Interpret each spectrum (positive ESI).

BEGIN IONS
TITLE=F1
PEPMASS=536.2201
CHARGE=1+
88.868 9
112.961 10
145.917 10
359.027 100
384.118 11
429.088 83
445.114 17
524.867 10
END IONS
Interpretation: Reads as siloxane background ion.

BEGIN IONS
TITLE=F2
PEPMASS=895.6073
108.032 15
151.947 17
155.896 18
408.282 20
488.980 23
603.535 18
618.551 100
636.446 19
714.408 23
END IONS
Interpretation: Tentative composition C46H89NO13P+. The selected precursor is its M+1 isotope peak.

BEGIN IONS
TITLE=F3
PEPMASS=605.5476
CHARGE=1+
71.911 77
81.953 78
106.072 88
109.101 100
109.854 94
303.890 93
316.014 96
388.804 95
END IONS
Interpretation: Reads as inorganic or metal-containing ion.

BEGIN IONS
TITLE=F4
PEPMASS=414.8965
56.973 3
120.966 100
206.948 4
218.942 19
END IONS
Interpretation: Reads as inorganic or metal-containing ion.

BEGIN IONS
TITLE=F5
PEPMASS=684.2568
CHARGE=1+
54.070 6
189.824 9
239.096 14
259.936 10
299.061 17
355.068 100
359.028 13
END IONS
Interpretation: Reads as siloxane background ion.

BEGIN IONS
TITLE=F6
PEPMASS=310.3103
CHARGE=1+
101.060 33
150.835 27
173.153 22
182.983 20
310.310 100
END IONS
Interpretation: Tentative composition C20H40NO+. Much of the strong signal is not assigned to this ion.

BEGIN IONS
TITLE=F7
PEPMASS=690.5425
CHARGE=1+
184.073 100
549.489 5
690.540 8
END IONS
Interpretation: Likely the lipid PC O-30:1 (C38H76NO7P, [M+H]+).
Assigned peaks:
- 690.540 C38H77NO7P+ precursor
- 184.073 C5H15NO4P+

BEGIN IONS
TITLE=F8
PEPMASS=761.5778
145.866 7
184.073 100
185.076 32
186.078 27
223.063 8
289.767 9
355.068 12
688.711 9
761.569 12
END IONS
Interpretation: Tentative composition C41H82N2O8P+. This ion alone may not settle the call.
Assigned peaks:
- 761.569 C41H82N2O8P+ precursor
- 184.073 C5H15NO4P+

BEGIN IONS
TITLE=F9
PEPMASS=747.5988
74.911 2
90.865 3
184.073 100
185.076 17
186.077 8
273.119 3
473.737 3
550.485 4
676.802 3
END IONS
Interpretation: Ranked ion formulas (unconfirmed): C41H84N2O7P+ (75% of fragment height). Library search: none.

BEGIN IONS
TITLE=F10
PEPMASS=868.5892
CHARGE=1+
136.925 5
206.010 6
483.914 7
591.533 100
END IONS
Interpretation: Ion C44H87NO13P+, likely [M+NH4]+ of C44H83O13P; structure open.
Assigned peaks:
- 591.533 C38H71O4+

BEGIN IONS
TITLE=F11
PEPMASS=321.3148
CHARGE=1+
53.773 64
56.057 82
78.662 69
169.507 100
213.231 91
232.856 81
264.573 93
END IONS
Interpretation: Tentative composition C22H41O+. This ion alone may not settle the call. Much of the strong signal is not assigned to this ion.

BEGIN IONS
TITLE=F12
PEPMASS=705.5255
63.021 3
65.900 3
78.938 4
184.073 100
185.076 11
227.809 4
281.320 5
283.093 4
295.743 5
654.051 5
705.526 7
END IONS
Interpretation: Likely the lipid PC 30:1 (C38H74NO8P, [M+H]+). The selected precursor is its M+1 isotope peak.

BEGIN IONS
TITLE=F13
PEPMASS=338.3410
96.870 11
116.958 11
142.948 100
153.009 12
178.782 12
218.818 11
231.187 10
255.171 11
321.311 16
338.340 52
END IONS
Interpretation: Tentative composition C22H44NO+. Possibly formed in the source. Much of the strong signal is not assigned to this ion.

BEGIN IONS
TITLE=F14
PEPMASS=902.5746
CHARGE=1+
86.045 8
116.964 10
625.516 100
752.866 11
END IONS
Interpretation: Ion C47H85NO13P+, likely [M+NH4]+ of C47H81O13P; structure open.

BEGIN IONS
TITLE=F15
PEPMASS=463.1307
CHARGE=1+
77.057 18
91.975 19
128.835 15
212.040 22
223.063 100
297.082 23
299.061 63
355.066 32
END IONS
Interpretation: Formula: undetermined. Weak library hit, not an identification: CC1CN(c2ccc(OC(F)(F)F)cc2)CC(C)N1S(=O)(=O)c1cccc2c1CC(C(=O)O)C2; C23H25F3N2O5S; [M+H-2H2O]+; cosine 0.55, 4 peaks.

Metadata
Species: Homo sapiens
Instrument: Thermo Q Exactive Orbitrap
Extract: butanol-methanol 1:1
Strain: CWR22res
Genotype: empty vector control
Material: prostate cancer cells
Sample: condition: CWR22res_EV; chromatography: Reversed phase; Acquity CSH C18 (100 x 2.1mm, 1.7um)
Dataset: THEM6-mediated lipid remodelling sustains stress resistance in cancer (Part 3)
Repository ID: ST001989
